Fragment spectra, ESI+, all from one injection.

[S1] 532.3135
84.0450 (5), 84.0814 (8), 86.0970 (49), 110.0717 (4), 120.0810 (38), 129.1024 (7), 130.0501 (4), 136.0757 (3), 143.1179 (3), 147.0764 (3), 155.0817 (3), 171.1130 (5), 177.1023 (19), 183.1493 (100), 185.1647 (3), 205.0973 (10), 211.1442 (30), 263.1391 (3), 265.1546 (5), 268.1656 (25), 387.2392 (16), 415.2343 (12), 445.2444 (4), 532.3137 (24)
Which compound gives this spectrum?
Fragments with one fitting formula: 86.0970 C5H12N+, 84.0814 C5H10N+, 84.0450 C4H6NO+. Commonly read as 86.0970 (leucine or isoleucine immonium), though other structures fit. Formula: undetermined. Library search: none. tR 302 s.

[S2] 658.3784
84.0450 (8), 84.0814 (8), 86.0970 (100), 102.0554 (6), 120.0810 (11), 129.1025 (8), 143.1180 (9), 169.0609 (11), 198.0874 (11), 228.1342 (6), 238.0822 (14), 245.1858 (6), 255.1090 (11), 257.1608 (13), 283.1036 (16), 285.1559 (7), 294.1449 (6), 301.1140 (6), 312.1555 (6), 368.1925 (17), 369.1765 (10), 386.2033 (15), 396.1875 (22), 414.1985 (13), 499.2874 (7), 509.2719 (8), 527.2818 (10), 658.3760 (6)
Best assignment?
Fragments with one fitting formula: 169.0609 C7H9N2O3+, 143.1180 C7H15N2O+, 102.0554 C4H8NO2+, 86.0970 C5H12N+, 84.0814 C5H10N+, 84.0450 C4H6NO+. Commonly read as 86.0970 (leucine or isoleucine immonium), though other structures fit. Formula: undetermined. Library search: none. tR 315 s.

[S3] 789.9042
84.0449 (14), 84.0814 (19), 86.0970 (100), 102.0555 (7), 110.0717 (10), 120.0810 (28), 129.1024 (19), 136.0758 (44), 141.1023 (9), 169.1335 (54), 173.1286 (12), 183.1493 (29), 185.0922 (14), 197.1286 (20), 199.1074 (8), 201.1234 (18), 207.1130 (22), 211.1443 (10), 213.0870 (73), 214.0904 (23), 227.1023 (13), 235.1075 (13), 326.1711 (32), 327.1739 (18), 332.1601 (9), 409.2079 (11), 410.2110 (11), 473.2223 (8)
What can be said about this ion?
Fragments with one fitting formula: 173.1286 C8H17N2O2+, 169.1335 C9H17N2O+, 141.1023 C7H13N2O+, 136.0758 C8H10NO+, 110.0717 C5H8N3+, 102.0555 C4H8NO2+, 86.0970 C5H12N+, 84.0814 C5H10N+, 84.0449 C4H6NO+. Commonly read as 136.0758 (tyrosine immonium), 86.0970 (leucine or isoleucine immonium), 84.0814 (lysine or pipecolate immonium), though other structures fit. Formula: undetermined. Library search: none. tR 321 s.

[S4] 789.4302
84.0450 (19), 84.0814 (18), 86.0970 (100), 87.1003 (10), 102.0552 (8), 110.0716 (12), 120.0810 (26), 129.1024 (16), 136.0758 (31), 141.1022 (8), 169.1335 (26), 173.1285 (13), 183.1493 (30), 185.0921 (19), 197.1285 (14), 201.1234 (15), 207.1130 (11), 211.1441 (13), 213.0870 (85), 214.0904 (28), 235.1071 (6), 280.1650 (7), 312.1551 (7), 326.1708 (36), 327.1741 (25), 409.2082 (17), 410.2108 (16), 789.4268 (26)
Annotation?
Fragments with one fitting formula: 173.1285 C8H17N2O2+, 169.1335 C9H17N2O+, 141.1022 C7H13N2O+, 136.0758 C8H10NO+, 110.0716 C5H8N3+, 102.0552 C4H8NO2+, 86.0970 C5H12N+, 84.0814 C5H10N+, 84.0450 C4H6NO+. Commonly read as 136.0758 (tyrosine immonium), 86.0970 (leucine or isoleucine immonium), 84.0814 (lysine or pipecolate immonium), though other structures fit. Formula: undetermined. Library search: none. tR 322 s.

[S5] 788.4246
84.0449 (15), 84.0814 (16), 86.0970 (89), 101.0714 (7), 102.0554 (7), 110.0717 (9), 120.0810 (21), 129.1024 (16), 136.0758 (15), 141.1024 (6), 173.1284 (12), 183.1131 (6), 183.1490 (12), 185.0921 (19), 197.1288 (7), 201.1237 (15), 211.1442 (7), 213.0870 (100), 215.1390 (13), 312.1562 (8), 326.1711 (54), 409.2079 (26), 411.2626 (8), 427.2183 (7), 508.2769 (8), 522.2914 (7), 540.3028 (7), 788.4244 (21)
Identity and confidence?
Fragments with one fitting formula: 173.1284 C8H17N2O2+, 141.1024 C7H13N2O+, 136.0758 C8H10NO+, 110.0717 C5H8N3+, 102.0554 C4H8NO2+, 101.0714 C4H9N2O+, 86.0970 C5H12N+, 84.0814 C5H10N+, 84.0449 C4H6NO+. Commonly read as 136.0758 (tyrosine immonium), 86.0970 (leucine or isoleucine immonium), 84.0814 (lysine or pipecolate immonium), though other structures fit. Formula: undetermined. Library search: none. tR 324 s.

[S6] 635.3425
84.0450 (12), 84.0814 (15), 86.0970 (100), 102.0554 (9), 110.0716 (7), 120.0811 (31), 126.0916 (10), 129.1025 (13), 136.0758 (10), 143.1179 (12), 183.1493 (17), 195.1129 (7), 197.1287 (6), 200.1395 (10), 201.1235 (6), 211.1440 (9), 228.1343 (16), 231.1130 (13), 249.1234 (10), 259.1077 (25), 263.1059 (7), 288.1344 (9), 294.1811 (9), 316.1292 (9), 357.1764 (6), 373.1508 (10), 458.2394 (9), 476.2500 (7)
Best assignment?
Likely formula C30H46N6O9 ([M+H]+, ion C30H47N6O9+). Estimated probability 0.76. tR 326 s.
Peaks:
  84.0450 = C4H6NO+
  84.0814 = C5H10N+
  86.0970 = C5H12N+
  102.0554 = C4H8NO2+
  110.0716 = C5H8N3+
  126.0916 = C7H12NO+
  136.0758 = C8H10NO+
  143.1179 = C7H15N2O+
  183.1493 = C10H19N2O+
  195.1129 = C10H15N2O2+
  197.1287 = C10H17N2O2+
  200.1395 = C9H18N3O2+
  201.1235 = C9H17N2O3+
  211.1440 = C11H19N2O2+
  228.1343 = C10H18N3O3+
  231.1130 = C13H15N2O2+
  249.1234 = C13H17N2O3+
  259.1077 = C14H15N2O3+
  288.1344 = C15H18N3O3+
  294.1811 = C15H24N3O3+
  316.1292 = C16H18N3O4+
  357.1764 = C15H25N4O6+
  476.2500 = C23H34N5O6+ loss of C7H13NO3

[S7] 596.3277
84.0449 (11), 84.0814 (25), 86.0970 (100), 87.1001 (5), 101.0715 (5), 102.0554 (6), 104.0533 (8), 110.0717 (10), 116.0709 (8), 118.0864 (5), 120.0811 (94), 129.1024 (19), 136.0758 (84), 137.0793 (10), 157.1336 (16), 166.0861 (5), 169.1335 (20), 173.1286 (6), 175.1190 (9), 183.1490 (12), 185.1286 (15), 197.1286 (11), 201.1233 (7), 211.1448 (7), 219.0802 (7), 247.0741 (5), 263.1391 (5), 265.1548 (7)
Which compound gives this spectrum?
Ion formula probably C28H46N5O9+. Another ion of the same compound would help confirm this. Estimated probability 0.63. tR 329 s.
Peaks:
  84.0449 = C4H6NO+
  84.0814 = C5H10N+
  86.0970 = C5H12N+
  101.0715 = C4H9N2O+
  102.0554 = C4H8NO2+
  110.0717 = C5H8N3+
  116.0709 = C5H10NO2+
  118.0864 = C5H12NO2+
  136.0758 = C8H10NO+
  157.1336 = C8H17N2O+
  166.0861 = C9H12NO2+
  169.1335 = C9H17N2O+
  173.1286 = C8H17N2O2+
  175.1190 = C6H15N4O2+
  183.1490 = C10H19N2O+
  185.1286 = C9H17N2O2+
  197.1286 = C10H17N2O2+
  201.1233 = C9H17N2O3+
  211.1448 = C11H19N2O2+
  219.0802 = C16H11O+
  263.1391 = C14H19N2O3+
  265.1548 = C14H21N2O3+

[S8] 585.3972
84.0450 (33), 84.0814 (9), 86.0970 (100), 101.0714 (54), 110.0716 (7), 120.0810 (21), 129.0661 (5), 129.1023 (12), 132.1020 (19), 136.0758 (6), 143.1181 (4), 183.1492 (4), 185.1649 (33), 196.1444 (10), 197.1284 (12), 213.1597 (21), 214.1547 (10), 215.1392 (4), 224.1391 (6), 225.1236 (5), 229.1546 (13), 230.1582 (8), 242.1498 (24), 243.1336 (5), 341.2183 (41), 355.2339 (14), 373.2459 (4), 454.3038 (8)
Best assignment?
[M+H]+ of C28H52N6O7; a weak lead is CC(C)CC(N)C(=O)NC(C(=O)NC(CCC(N)=O)C(=O)NC(CC(C)C)C(=O)NC(CC(C)C)C(=O)O)C(C)C or something close to it. Class: Carboxylic acids and derivatives. Estimated probability 0.51. tR 333 s.
Peaks:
  84.0450 = C4H6NO+
  84.0814 = C5H10N+
  86.0970 = C5H12N+
  101.0714 = C4H9N2O+
  110.0716 = C5H8N3+
  129.0661 = C5H9N2O2+
  132.1020 = C6H14NO2+
  136.0758 = C8H10NO+
  143.1181 = C7H15N2O+
  183.1492 = C10H19N2O+
  185.1649 = C10H21N2O+
  196.1444 = C10H18N3O+
  197.1284 = C10H17N2O2+
  213.1597 = C11H21N2O2+
  214.1547 = C10H20N3O2+
  215.1392 = C10H19N2O3+
  224.1391 = C11H18N3O2+
  225.1236 = C11H17N2O3+
  229.1546 = C11H21N2O3+
  242.1498 = C11H20N3O3+
  243.1336 = C11H19N2O4+
  341.2183 = C16H29N4O4+
  355.2339 = C17H31N4O4+
  373.2459 = C17H33N4O5+
  454.3038 = C22H40N5O5+ loss of C6H13NO2

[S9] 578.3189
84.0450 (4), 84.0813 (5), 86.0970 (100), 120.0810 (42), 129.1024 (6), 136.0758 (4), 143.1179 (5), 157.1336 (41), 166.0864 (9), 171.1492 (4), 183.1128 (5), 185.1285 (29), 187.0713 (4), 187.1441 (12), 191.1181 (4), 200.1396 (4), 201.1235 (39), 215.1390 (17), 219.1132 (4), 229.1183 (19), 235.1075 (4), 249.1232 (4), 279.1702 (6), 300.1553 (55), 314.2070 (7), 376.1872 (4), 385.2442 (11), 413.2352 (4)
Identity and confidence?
Likely formula C28H43N5O8 ([M+H]+, ion C28H44N5O8+). A better scan would help confirm this. Estimated probability 0.74. tR 336 s.
Peaks:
  84.0450 = C4H6NO+
  84.0813 = C5H10N+
  86.0970 = C5H12N+
  143.1179 = C7H15N2O+
  157.1336 = C8H17N2O+
  166.0864 = C9H12NO2+
  171.1492 = C9H19N2O+
  183.1128 = C9H15N2O2+
  185.1285 = C9H17N2O2+
  187.1441 = C9H19N2O2+
  201.1235 = C9H17N2O3+
  215.1390 = C10H19N2O3+
  219.1132 = C12H15N2O2+
  229.1183 = C10H17N2O4+
  279.1702 = C15H23N2O3+
  300.1553 = C13H22N3O5+
  314.2070 = C15H28N3O4+
  385.2442 = C18H33N4O5+ loss of C10H11NO3

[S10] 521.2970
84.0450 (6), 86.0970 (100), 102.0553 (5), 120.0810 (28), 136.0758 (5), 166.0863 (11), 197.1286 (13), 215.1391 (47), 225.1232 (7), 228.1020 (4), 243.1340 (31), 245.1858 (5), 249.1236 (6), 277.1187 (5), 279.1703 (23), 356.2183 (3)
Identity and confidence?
Likely formula C26H40N4O7 ([M+H]+, ion C26H41N4O7+). Estimated probability 0.90. tR 338 s.
Peaks:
  84.0450 = C4H6NO+
  86.0970 = C5H12N+
  102.0553 = C4H8NO2+
  136.0758 = C8H10NO+
  166.0863 = C9H12NO2+
  197.1286 = C10H17N2O2+
  215.1391 = C10H19N2O3+
  225.1232 = C11H17N2O3+
  243.1340 = C11H19N2O4+
  245.1858 = C12H25N2O3+
  249.1236 = C13H17N2O3+
  277.1187 = C14H17N2O4+
  279.1703 = C15H23N2O3+

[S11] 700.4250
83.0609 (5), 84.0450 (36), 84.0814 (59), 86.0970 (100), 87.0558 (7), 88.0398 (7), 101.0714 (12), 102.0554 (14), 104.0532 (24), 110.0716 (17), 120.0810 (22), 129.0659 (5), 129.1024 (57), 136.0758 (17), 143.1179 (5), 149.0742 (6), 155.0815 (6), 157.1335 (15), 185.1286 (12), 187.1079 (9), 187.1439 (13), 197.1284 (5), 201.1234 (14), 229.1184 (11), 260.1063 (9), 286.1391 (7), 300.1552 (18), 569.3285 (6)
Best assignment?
Fragments with one fitting formula: 157.1335 C8H17N2O+, 155.0815 C7H11N2O2+, 136.0758 C8H10NO+, 110.0716 C5H8N3+, 102.0554 C4H8NO2+, 101.0714 C4H9N2O+, 88.0398 C3H6NO2+, 87.0558 C3H7N2O+, 86.0970 C5H12N+, 84.0814 C5H10N+, 84.0450 C4H6NO+, 83.0609 C4H7N2+. Commonly read as 136.0758 (tyrosine immonium), 110.0716 (histidine immonium), 86.0970 (leucine or isoleucine immonium), though other structures fit. Formula: undetermined. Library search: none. tR 343 s.

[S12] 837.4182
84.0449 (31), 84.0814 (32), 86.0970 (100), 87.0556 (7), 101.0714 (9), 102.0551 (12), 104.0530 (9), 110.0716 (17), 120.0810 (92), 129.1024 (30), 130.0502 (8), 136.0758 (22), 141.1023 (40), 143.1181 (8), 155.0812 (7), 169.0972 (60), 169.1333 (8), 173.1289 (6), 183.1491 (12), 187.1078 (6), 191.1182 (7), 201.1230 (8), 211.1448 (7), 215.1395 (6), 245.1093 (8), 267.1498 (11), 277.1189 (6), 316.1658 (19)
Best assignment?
Fragments with one fitting formula: 173.1289 C8H17N2O2+, 169.0972 C8H13N2O2+, 143.1181 C7H15N2O+, 141.1023 C7H13N2O+, 136.0758 C8H10NO+, 130.0502 C5H8NO3+, 110.0716 C5H8N3+, 102.0551 C4H8NO2+, 101.0714 C4H9N2O+, 87.0556 C3H7N2O+, 86.0970 C5H12N+, 84.0814 C5H10N+, 84.0449 C4H6NO+. Commonly read as 136.0758 (tyrosine immonium), 110.0716 (histidine immonium), 86.0970 (leucine or isoleucine immonium), though other structures fit. Formula: undetermined. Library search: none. tR 352 s.

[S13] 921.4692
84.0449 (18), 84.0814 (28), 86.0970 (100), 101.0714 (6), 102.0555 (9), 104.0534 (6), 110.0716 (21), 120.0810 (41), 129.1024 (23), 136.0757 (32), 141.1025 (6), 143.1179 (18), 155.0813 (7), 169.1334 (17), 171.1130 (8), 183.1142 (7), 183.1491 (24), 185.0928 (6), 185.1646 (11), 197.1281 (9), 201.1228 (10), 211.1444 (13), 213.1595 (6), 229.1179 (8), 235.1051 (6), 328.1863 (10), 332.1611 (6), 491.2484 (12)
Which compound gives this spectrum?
Likely formula C46H64N8O12 ([M+H]+, ion C46H65N8O12+). Estimated probability 0.87. tR 354 s.
Peaks:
  84.0449 = C4H6NO+
  84.0814 = C5H10N+
  86.0970 = C5H12N+
  101.0714 = C4H9N2O+
  102.0555 = C4H8NO2+
  110.0716 = C5H8N3+
  136.0757 = C8H10NO+
  141.1025 = C7H13N2O+
  143.1179 = C7H15N2O+
  155.0813 = C7H11N2O2+
  169.1334 = C9H17N2O+
  171.1130 = C8H15N2O2+
  183.1491 = C10H19N2O+
  185.0928 = C8H13N2O3+
  185.1646 = C10H21N2O+
  197.1281 = C10H17N2O2+
  201.1228 = C9H17N2O3+
  211.1444 = C11H19N2O2+
  213.1595 = C11H21N2O2+
  229.1179 = C10H17N2O4+
  235.1051 = C8H11N8O+
  328.1863 = C15H26N3O5+

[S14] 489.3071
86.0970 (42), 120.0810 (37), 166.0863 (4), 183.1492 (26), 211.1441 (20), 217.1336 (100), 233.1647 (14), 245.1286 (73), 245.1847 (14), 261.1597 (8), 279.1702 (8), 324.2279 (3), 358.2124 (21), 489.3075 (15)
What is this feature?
Likely formula C26H40N4O5 ([M+H]+, ion C26H41N4O5+). A better scan would help confirm this. Estimated probability 0.77. tR 355 s.
Peaks:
  86.0970 = C5H12N+
  183.1492 = C10H19N2O+
  211.1441 = C11H19N2O2+
  217.1336 = C13H17N2O+
  233.1647 = C14H21N2O+
  245.1286 = C14H17N2O2+
  261.1597 = C15H21N2O2+
  279.1702 = C15H23N2O3+
  358.2124 = C20H28N3O3+ loss of C6H13NO2
  489.3075 = C26H41N4O5+ (precursor)

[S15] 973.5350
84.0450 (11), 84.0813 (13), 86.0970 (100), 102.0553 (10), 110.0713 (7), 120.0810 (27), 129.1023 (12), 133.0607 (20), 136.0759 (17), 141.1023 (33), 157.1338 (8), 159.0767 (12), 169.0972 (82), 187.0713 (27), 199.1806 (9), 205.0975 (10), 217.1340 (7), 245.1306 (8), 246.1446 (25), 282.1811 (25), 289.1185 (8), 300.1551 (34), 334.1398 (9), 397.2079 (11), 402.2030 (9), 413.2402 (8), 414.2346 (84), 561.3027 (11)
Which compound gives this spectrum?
Fragments with one fitting formula: 169.0972 C8H13N2O2+, 159.0767 C6H11N2O3+, 157.1338 C8H17N2O+, 141.1023 C7H13N2O+, 136.0759 C8H10NO+, 110.0713 C5H8N3+, 102.0553 C4H8NO2+, 86.0970 C5H12N+, 84.0813 C5H10N+, 84.0450 C4H6NO+. Commonly read as 136.0759 (tyrosine immonium), 86.0970 (leucine or isoleucine immonium), though other structures fit. Formula: undetermined. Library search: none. tR 357 s.

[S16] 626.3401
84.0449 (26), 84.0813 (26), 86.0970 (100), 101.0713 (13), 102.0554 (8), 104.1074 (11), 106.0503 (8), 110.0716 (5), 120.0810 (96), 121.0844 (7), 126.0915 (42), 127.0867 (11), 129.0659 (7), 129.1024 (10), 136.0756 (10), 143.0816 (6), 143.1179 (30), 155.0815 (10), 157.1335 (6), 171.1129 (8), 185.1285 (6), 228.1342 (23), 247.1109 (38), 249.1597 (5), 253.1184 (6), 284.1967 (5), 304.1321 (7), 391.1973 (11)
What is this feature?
Fragments with one fitting formula: 171.1129 C8H15N2O2+, 157.1335 C8H17N2O+, 155.0815 C7H11N2O2+, 143.1179 C7H15N2O+, 143.0816 C6H11N2O2+, 136.0756 C8H10NO+, 129.0659 C5H9N2O2+, 127.0867 C6H11N2O+, 126.0915 C7H12NO+, 106.0503 C3H8NO3+, 104.1074 C5H14NO+, 102.0554 C4H8NO2+, 101.0713 C4H9N2O+, 86.0970 C5H12N+, 84.0813 C5H10N+, 84.0449 C4H6NO+. Commonly read as 86.0970 (leucine or isoleucine immonium), 84.0813 (lysine or pipecolate immonium), 84.0449 (glutamate or glutamine fragment), though other structures fit. Tentative formulas, best first: C32H49N3NaO8+, score 0.11. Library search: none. tR 365 s.

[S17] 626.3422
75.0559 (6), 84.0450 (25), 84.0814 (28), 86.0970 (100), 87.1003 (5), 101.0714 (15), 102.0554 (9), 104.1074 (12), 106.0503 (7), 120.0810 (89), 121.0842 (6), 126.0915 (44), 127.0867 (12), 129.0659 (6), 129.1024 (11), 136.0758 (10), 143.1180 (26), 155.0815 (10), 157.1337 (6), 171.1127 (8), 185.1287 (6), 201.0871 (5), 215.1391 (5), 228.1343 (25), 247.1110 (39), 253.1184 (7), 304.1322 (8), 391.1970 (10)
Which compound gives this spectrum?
Fragments with one fitting formula: 171.1127 C8H15N2O2+, 157.1337 C8H17N2O+, 155.0815 C7H11N2O2+, 143.1180 C7H15N2O+, 136.0758 C8H10NO+, 129.0659 C5H9N2O2+, 127.0867 C6H11N2O+, 126.0915 C7H12NO+, 106.0503 C3H8NO3+, 104.1074 C5H14NO+, 102.0554 C4H8NO2+, 101.0714 C4H9N2O+, 86.0970 C5H12N+, 84.0814 C5H10N+, 84.0450 C4H6NO+, 75.0559 C2H7N2O+. Commonly read as 86.0970 (leucine or isoleucine immonium), 84.0814 (lysine or pipecolate immonium), 84.0450 (glutamate or glutamine fragment), though other structures fit. Tentative formulas, best first: C34H48N3O8+, score 0.10. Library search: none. tR 366 s.

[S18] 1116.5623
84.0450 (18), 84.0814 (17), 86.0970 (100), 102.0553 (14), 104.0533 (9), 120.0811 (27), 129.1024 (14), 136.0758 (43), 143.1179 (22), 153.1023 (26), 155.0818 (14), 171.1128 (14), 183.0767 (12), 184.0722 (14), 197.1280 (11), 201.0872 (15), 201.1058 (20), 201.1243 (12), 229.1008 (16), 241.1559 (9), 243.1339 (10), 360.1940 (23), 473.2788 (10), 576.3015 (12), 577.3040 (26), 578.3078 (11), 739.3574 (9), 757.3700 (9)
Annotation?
Fragments with one fitting formula: 171.1128 C8H15N2O2+, 155.0818 C7H11N2O2+, 153.1023 C8H13N2O+, 143.1179 C7H15N2O+, 136.0758 C8H10NO+, 102.0553 C4H8NO2+, 86.0970 C5H12N+, 84.0814 C5H10N+, 84.0450 C4H6NO+. Commonly read as 136.0758 (tyrosine immonium), 84.0814 (lysine or pipecolate immonium), 84.0450 (glutamate or glutamine fragment), though other structures fit. Formula: undetermined. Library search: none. tR 370 s.

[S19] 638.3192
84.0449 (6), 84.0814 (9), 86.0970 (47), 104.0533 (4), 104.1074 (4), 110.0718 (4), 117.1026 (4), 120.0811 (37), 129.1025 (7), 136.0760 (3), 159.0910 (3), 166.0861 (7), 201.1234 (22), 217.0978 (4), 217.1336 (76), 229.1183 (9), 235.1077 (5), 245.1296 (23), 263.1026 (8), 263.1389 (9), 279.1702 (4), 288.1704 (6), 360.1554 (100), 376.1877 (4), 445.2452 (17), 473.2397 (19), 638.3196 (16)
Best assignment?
Likely formula C33H43N5O8 ([M+H]+, ion C33H44N5O8+). Estimated probability 0.79. tR 375 s.
Peaks:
  84.0449 = C4H6NO+
  84.0814 = C5H10N+
  86.0970 = C5H12N+
  166.0861 = C9H12NO2+
  201.1234 = C9H17N2O3+
  217.1336 = C13H17N2O+
  229.1183 = C10H17N2O4+
  235.1077 = C12H15N2O3+
  245.1296 = C14H17N2O2+
  263.1026 = C13H15N2O4+
  263.1389 = C14H19N2O3+
  279.1702 = C15H23N2O3+
  288.1704 = C16H22N3O2+
  360.1554 = C18H22N3O5+
  445.2452 = C23H33N4O5+ loss of C10H11NO3
  473.2397 = C24H33N4O6+ loss of C9H11NO2
  638.3196 = C33H44N5O8+ (precursor)

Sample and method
Organism listed for the study: Lingulodinium
Instrument: Q Exactive
Preparation in this study: PPL solid-phase extraction of seawater DOM and sea spray aerosol samples; untargeted LC-MS/MS on a Q Exactive in positive mode.
Sample: method: positive mode; material: seawater dissolved organic matter (PPL extracted); setting: coastal pier, red tide bloom
Data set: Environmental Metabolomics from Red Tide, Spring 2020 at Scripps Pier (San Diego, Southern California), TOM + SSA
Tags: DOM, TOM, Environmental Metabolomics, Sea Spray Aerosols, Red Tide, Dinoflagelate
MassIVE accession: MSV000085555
